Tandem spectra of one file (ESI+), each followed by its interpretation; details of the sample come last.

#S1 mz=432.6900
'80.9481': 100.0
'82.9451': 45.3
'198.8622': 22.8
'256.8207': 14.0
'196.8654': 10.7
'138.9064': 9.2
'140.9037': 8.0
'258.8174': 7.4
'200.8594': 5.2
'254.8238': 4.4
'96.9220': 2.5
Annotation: Likely inorganic or metal-containing ion. RT = 37 s

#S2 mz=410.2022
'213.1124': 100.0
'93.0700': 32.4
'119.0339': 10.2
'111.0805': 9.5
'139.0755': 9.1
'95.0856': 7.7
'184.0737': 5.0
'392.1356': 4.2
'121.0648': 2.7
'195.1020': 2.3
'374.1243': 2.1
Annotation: Candidate ion formulas, none certain: C17H32NO10+ (87% of fragment height). If right, neutral C17H28O10, [M+NH4]+. Under C17H32NO10+: fragments: 213.1124 C11H17O4+, 139.0755 C8H11O2+, 119.0339 C4H7O4+, 111.0805 C7H11O+, 95.0856 C7H11+, 93.0700 C7H9+. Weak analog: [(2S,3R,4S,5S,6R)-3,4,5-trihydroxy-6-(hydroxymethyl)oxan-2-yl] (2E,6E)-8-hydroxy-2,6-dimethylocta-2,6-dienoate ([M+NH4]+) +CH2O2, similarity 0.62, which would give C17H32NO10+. RT = 192 s

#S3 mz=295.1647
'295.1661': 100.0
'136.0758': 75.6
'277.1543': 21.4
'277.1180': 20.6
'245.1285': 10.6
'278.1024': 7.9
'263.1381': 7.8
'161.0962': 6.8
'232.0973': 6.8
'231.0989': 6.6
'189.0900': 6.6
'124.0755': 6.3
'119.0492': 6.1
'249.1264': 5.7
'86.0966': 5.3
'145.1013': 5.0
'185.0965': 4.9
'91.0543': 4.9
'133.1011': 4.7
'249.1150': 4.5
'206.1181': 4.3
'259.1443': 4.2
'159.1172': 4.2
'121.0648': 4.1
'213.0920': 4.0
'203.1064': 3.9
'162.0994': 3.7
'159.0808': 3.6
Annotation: [M+H]+ of C15H22N2O4; a weak lead is H-Tyr-Leu-OH, CC(C)CC(NC(=O)C(N)Cc1ccc(O)cc1)C(=O)O or something close to it. Class: Carboxylic acids and derivatives. RT = 197 s.
Annotated peaks: 295.1661 C15H23N2O4+ (precursor) | 277.1543 C15H21N2O3+ | 263.1381 C14H19N2O3+ | 259.1443 C15H19N2O2+ | 245.1285 C14H17N2O2+ | 232.0973 C13H14NO3+ | 213.0920 C14H13O2+ | 206.1181 C12H16NO2+ | 203.1064 C13H15O2+ | 185.0965 C13H13O+ | 161.0962 C11H13O+ | 159.1172 C12H15+ | 159.0808 C11H11O+ | 136.0758 C8H10NO+ | 124.0755 C7H10NO+ | 121.0648 C8H9O+ | 119.0492 C8H7O+ | 91.0543 C7H7+ | 86.0966 C5H12N+

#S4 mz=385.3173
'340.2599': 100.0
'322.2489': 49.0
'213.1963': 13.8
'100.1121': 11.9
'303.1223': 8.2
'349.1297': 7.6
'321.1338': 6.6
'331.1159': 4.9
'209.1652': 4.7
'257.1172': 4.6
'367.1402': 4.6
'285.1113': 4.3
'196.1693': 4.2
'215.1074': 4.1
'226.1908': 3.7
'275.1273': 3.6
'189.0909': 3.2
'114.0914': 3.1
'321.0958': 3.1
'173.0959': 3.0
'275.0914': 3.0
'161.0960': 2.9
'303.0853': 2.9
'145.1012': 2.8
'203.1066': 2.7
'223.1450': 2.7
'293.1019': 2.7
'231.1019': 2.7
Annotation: Neutral losses: C2H7N to 340.2599. Small ions: 100.1121 C6H14N+. Candidate ion formulas, none certain: C20H41N4O3+ (61% of fragment height). RT = 234 s

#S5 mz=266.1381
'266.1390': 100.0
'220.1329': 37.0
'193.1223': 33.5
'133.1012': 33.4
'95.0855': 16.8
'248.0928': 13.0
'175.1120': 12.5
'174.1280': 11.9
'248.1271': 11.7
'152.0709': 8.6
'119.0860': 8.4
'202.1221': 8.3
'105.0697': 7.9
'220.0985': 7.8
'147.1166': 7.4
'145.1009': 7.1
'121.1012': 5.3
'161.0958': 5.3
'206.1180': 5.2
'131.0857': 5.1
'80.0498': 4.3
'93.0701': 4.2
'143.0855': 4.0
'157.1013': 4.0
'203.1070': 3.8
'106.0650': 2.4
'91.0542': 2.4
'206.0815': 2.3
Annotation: The ion is C14H20NO4+. A better scan would help confirm this. RT = 261 s.
Annotated peaks: 266.1390 C14H20NO4+ (precursor) | 220.1329 C13H18NO2+ | 206.1180 C12H16NO2+ | 206.0815 C11H12NO3+ | 203.1070 C13H15O2+ | 202.1221 C13H16NO+ | 193.1223 C12H17O2+ | 175.1120 C12H15O+ | 174.1280 C12H16N+ | 161.0958 C11H13O+ | 157.1013 C12H13+ | 152.0709 C8H10NO2+ | 147.1166 C11H15+ | 143.0855 C11H11+ | 131.0857 C10H11+ | 121.1012 C9H13+ | 119.0860 C9H11+ | 106.0650 C7H8N+ | 105.0697 C8H9+ | 95.0855 C7H11+ | 93.0701 C7H9+ | 91.0542 C7H7+ | 80.0498 C5H6N+

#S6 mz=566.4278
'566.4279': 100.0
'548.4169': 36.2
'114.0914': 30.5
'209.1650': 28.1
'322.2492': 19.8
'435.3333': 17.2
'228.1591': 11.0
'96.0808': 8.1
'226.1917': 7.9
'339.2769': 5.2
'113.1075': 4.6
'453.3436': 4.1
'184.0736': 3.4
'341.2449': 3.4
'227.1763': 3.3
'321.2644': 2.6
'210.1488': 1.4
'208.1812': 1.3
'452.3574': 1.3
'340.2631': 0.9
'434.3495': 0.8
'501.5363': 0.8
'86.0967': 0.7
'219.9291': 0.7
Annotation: [M+H]+ of C30H55N5O5; best candidate, uncertain: O=C1CCCCCNC(=O)CCCCCNC(=O)CCCCCNC(=O)CCCCCNC(=O)CCCCCN1. RT = 285 s.
Annotated peaks: 566.4279 C30H56N5O5+ (precursor) | 548.4169 C30H54N5O4+ | 453.3436 C24H45N4O4+ | 435.3333 C24H43N4O3+ | 341.2449 C18H33N2O4+ | 322.2492 C18H32N3O2+ | 228.1591 C12H22NO3+ | 227.1763 C12H23N2O2+ | 226.1917 C12H24N3O+ | 209.1650 C12H21N2O+ | 114.0914 C6H12NO+ | 113.1075 C6H13N2+ | 96.0808 C6H10N+
Candidates for C30H55N5O5 [M+H]+, with the chance of each: O=C1CCCCCNC(=O)CCCCCNC(=O)CCCCCNC(=O)CCCCCNC(=O)CCCCCN1, p=58% | not listed, p=42%

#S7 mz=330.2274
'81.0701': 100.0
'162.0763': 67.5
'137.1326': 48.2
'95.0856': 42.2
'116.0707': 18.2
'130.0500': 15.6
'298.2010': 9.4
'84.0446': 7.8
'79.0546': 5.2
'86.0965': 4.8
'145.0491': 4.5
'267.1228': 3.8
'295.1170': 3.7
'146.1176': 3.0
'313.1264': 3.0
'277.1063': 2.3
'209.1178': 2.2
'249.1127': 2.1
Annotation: C17H32NO5+; most likely C17H31NO5 as [M+H]+. No structure assigned. RT = 312 s.
Annotated peaks: 298.2010 C16H28NO4+ | 162.0763 C6H12NO4+ | 145.0491 C6H9O4+ | 137.1326 C10H17+ | 130.0500 C5H8NO3+ | 116.0707 C5H10NO2+ | 95.0856 C7H11+ | 86.0965 C5H12N+ | 84.0446 C4H6NO+ | 81.0701 C6H9+ | 79.0546 C6H7+

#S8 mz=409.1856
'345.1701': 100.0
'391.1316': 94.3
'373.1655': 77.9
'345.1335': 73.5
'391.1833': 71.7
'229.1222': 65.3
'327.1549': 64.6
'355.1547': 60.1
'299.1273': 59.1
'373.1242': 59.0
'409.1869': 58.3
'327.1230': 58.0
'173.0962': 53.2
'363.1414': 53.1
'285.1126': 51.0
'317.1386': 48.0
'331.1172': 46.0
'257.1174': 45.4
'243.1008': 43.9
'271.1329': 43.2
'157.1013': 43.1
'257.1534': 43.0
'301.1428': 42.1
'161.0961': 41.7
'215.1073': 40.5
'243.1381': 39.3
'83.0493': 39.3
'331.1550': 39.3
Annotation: C21H29O8+; most likely C21H28O8 as [M+H]+. No structure assigned. RT = 316 s.
Annotated peaks: 409.1869 C21H29O8+ (precursor) | 373.1655 C21H25O6+ | 355.1547 C21H23O5+ | 345.1701 C20H25O5+ | 345.1335 C19H21O6+ | 331.1550 C19H23O5+ | 331.1172 C18H19O6+ | 327.1230 C19H19O5+ | 317.1386 C18H21O5+ | 301.1428 C18H21O4+ | 299.1273 C18H19O4+ | 271.1329 C17H19O3+ | 257.1534 C17H21O2+ | 257.1174 C16H17O3+ | 243.1381 C16H19O2+ | 243.1008 C15H15O3+ | 229.1222 C15H17O2+ | 215.1073 C14H15O2+ | 173.0962 C12H13O+ | 161.0961 C11H13O+ | 157.1013 C12H13+ | 83.0493 C5H7O+

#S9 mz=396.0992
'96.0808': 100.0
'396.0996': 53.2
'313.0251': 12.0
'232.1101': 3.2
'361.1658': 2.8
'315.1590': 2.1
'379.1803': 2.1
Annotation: Candidate ion formulas, none certain: C21H19NO5P+ (45% of fragment height); C14H23ClN3O6S+ (52% of fragment height). Under C21H19NO5P+: fragment formulas: 313.0251 C16H10O5P+, 96.0808 C6H10N+. RT = 333 s

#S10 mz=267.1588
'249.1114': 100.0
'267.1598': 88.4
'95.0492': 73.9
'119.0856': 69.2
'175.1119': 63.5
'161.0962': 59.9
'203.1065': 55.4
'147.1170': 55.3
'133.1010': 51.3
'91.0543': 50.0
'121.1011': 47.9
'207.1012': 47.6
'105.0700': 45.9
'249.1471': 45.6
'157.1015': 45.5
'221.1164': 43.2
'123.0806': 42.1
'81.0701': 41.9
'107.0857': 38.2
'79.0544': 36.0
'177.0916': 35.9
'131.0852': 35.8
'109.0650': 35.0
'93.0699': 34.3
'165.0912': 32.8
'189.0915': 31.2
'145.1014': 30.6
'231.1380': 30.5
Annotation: The ion is C15H23O4+. RT = 346 s.
Annotated peaks: 267.1598 C15H23O4+ (precursor) | 231.1380 C15H19O2+ | 207.1012 C12H15O3+ | 203.1065 C13H15O2+ | 189.0915 C12H13O2+ | 177.0916 C11H13O2+ | 175.1119 C12H15O+ | 165.0912 C10H13O2+ | 161.0962 C11H13O+ | 157.1015 C12H13+ | 147.1170 C11H15+ | 131.0852 C10H11+ | 123.0806 C8H11O+ | 121.1011 C9H13+ | 119.0856 C9H11+ | 109.0650 C7H9O+ | 107.0857 C8H11+ | 105.0700 C8H9+ | 95.0492 C6H7O+ | 93.0699 C7H9+ | 91.0543 C7H7+ | 81.0701 C6H9+ | 79.0544 C6H7+
Candidates for C15H22O4 [M+H]+, with the chance of each: C=C1CCC2C(C)C(=O)OC2C(O)C2(C)CCC1O2, p=5% | CC1C(=O)OC2C1CCC1(C)OC1CCC1(C)OC21, p=5% | CC1=CC2OC(=O)C(C)C2CC(O)C2(C)OC2CC1, p=3% | not listed, p=87%

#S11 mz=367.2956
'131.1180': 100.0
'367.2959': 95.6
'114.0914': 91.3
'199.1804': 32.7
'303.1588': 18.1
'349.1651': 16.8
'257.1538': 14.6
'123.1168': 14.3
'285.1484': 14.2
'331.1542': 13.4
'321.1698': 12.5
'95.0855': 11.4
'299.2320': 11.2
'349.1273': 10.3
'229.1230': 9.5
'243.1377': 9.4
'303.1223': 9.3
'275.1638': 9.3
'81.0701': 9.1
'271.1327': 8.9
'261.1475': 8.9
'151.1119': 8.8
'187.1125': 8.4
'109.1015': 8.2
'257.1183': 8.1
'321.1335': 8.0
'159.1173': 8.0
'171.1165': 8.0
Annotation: Small ions: 159.1173 C12H15+, 151.1119 C10H15O+, 131.1180 C6H15N2O+, 123.1168 C9H15+, 114.0914 C6H12NO+, 109.1015 C8H13+, 95.0855 C7H11+, 81.0701 C6H9+. Candidate ion formulas, none certain: C21H39N2O3+ (47% of fragment height). RT = 347 s

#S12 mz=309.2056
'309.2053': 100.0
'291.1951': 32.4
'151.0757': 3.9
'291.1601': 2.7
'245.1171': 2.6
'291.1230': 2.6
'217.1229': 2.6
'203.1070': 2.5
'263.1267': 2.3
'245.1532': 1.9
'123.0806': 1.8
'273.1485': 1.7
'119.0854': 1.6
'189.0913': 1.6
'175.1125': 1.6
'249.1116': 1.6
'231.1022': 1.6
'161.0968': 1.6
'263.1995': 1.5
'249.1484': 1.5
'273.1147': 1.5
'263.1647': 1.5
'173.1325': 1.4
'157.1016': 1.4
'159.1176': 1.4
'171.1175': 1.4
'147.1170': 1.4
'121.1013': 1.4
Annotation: The ion is C18H29O4+. A better scan would help confirm this. RT = 367 s.
Annotated peaks: 309.2053 C18H29O4+ (precursor) | 291.1951 C18H27O3+ | 263.1647 C16H23O3+ | 249.1484 C15H21O3+ | 245.1532 C16H21O2+ | 175.1125 C12H15O+ | 173.1325 C13H17+ | 161.0968 C11H13O+ | 159.1176 C12H15+ | 157.1016 C12H13+ | 151.0757 C9H11O2+ | 147.1170 C11H15+ | 123.0806 C8H11O+ | 121.1013 C9H13+ | 119.0854 C9H11+

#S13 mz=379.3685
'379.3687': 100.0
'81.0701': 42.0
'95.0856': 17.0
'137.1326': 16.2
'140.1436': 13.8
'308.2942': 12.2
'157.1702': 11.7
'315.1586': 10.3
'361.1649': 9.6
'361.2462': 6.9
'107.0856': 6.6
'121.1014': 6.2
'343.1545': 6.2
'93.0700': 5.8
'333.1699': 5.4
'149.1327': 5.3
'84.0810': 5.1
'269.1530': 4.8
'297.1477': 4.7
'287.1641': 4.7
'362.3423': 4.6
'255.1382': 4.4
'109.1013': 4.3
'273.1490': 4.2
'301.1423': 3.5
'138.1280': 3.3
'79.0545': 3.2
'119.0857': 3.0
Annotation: C24H47N2O+; most likely C24H46N2O as [M+H]+. No structure assigned. RT = 377 s.
Annotated peaks: 379.3687 C24H47N2O+ (precursor) | 362.3423 C24H44NO+ | 308.2942 C20H38NO+ | 157.1702 C9H21N2+ | 149.1327 C11H17+ | 140.1436 C9H18N+ | 138.1280 C9H16N+ | 137.1326 C10H17+ | 121.1014 C9H13+ | 119.0857 C9H11+ | 109.1013 C8H13+ | 107.0856 C8H11+ | 95.0856 C7H11+ | 93.0700 C7H9+ | 84.0810 C5H10N+ | 81.0701 C6H9+ | 79.0545 C6H7+

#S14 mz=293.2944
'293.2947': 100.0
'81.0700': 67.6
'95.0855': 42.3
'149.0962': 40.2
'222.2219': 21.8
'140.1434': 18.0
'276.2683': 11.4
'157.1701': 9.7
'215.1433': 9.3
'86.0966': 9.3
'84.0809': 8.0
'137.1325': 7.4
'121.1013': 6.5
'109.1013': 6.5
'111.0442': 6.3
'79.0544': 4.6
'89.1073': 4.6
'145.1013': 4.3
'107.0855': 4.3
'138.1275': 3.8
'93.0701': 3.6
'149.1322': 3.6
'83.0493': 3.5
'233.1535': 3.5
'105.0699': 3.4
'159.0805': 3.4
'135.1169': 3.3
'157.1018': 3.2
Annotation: C19H37N2+; most likely C19H36N2 as [M+H]+. No structure assigned. A better scan would help confirm this. RT = 495 s.
Annotated peaks: 293.2947 C19H37N2+ (precursor) | 276.2683 C19H34N+ | 222.2219 C15H28N+ | 157.1701 C9H21N2+ | 149.1322 C11H17+ | 140.1434 C9H18N+ | 138.1275 C9H16N+ | 137.1325 C10H17+ | 135.1169 C10H15+ | 121.1013 C9H13+ | 109.1013 C8H13+ | 107.0855 C8H11+ | 105.0699 C8H9+ | 95.0855 C7H11+ | 93.0701 C7H9+ | 89.1073 C4H13N2+ | 86.0966 C5H12N+ | 84.0809 C5H10N+ | 81.0700 C6H9+ | 79.0544 C6H7+

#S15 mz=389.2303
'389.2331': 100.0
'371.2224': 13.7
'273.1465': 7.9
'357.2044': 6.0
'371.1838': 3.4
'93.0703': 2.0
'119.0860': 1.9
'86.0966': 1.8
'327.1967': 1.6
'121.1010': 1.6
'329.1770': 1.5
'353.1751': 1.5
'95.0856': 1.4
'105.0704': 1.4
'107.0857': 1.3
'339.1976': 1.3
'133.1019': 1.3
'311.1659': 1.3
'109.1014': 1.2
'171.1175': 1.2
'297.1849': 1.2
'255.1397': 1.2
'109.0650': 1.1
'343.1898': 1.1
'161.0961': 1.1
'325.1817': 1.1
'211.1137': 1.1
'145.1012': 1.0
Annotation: Neutral losses: CH4O to 357.2044. Small ions: 171.1175 C13H15+, 121.1010 C9H13+, 119.0860 C9H11+, 109.1014 C8H13+, 109.0650 C7H9O+, 107.0857 C8H11+, 105.0704 C8H9+, 95.0856 C7H11+, 93.0703 C7H9+, 86.0966 C5H12N+. RT = 508 s

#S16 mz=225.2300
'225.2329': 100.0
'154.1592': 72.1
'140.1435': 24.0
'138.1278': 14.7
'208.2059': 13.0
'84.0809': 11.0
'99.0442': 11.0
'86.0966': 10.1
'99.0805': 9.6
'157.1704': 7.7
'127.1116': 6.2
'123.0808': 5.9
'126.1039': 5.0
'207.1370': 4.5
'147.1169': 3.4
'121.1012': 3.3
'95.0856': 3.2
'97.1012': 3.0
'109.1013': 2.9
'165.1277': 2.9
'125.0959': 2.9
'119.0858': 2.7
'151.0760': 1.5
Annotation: C14H29N2+; most likely C14H28N2 as [M+H]+. No structure assigned. RT = 536 s.
Annotated peaks: 225.2329 C14H29N2+ (precursor) | 208.2059 C14H26N+ | 157.1704 C9H21N2+ | 154.1592 C10H20N+ | 140.1435 C9H18N+ | 138.1278 C9H16N+ | 121.1012 C9H13+ | 109.1013 C8H13+ | 97.1012 C7H13+ | 95.0856 C7H11+ | 86.0966 C5H12N+ | 84.0809 C5H10N+

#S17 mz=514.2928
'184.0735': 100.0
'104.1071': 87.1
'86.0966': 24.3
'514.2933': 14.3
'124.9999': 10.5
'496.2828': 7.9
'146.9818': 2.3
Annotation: Likely the lipid LPC 18:5 (C26H44NO7P, [M+H]+). RT = 563 s.
Annotated peaks: 514.2933 C26H45NO7P+ (precursor) | 496.2828 C26H43NO6P+ | 184.0735 C5H15NO4P+ | 124.9999 C2H6O4P+ | 104.1071 C5H14NO+ | 86.0966 C5H12N+

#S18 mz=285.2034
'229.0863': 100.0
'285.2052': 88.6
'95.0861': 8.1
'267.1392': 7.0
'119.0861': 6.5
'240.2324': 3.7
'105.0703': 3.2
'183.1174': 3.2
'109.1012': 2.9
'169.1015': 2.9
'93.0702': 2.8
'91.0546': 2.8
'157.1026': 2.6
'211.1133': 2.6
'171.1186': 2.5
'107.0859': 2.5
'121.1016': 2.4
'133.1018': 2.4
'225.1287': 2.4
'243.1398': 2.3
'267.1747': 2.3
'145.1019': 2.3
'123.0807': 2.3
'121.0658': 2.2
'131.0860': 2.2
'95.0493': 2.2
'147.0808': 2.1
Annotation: The ion is C14H30NaO4+. This ion alone may not settle the call. RT = 573 s

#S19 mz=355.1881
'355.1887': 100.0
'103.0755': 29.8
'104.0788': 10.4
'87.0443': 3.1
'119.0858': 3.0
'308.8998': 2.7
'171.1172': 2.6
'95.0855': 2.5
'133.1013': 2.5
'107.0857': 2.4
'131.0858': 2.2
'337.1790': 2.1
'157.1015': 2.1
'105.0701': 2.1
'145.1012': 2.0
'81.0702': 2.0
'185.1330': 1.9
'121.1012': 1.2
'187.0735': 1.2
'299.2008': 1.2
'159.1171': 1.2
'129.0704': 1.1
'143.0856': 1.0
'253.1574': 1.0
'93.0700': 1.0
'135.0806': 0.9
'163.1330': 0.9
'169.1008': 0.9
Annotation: C20H28NaO4+; most likely C20H28O4 as [M+Na]+. No structure assigned. RT = 589 s.
Annotated peaks: 355.1887 C20H28NaO4+ (precursor) | 337.1790 C20H26NaO3+ | 187.0735 C10H12NaO2+ | 185.1330 C14H17+ | 171.1172 C13H15+ | 157.1015 C12H13+ | 131.0858 C10H11+ | 121.1012 C9H13+ | 119.0858 C9H11+ | 107.0857 C8H11+ | 105.0701 C8H9+ | 103.0755 C5H11O2+ | 95.0855 C7H11+ | 87.0443 C4H7O2+ | 81.0702 C6H9+

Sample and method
Source given for the study: environmental samples
Mass spectrometer: Q Exactive
Run details: material: seawater dissolved organic matter; latitude and longitude as deposited: 34.85 N, 121.57 W; extract: PPL solid-phase extraction, methanol elution; method: C18 reverse phase, positive ESI, Q Exactive
Title: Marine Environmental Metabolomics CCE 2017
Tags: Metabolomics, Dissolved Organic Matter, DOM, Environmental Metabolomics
